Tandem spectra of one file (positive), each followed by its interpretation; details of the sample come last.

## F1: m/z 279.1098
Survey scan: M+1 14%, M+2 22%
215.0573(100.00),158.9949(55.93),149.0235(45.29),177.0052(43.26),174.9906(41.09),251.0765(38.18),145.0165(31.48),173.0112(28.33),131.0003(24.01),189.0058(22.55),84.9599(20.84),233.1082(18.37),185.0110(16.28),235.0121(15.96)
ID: Unassigned. Retention 13.3 min. Collision energy 32.

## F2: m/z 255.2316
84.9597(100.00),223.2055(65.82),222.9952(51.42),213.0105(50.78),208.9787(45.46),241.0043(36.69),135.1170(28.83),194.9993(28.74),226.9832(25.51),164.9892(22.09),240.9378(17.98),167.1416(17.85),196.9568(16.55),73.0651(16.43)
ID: The ion is C16H31O2+. This scan alone may not settle the call. Some main peaks are unassigned, so the spectrum may be mixed. The spectrum may be mixed. Retention 13.4 min. Collision energy 32.

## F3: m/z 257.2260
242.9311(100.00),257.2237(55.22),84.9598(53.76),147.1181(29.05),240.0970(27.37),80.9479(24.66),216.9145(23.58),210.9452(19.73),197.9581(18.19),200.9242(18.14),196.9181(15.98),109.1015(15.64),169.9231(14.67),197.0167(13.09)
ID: Fragments with one fitting formula: 109.1015 C8H13+. The spectrum may be mixed. Retention 13.5 min. Collision energy 32.

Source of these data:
Organism or sample type: Homo sapiens
Acquired on: Thermo Q Exactive HF-X Orbitrap
Clinical group: normal semen quality
Birth outcome: Not-live birth
Material: seminal plasma
Sample metadata: seminal quality: NSQ; chromatography: Reversed phase; Acquity UPLC HSS T3 C18 (100 x 2.1mm, 1.8um)
Title: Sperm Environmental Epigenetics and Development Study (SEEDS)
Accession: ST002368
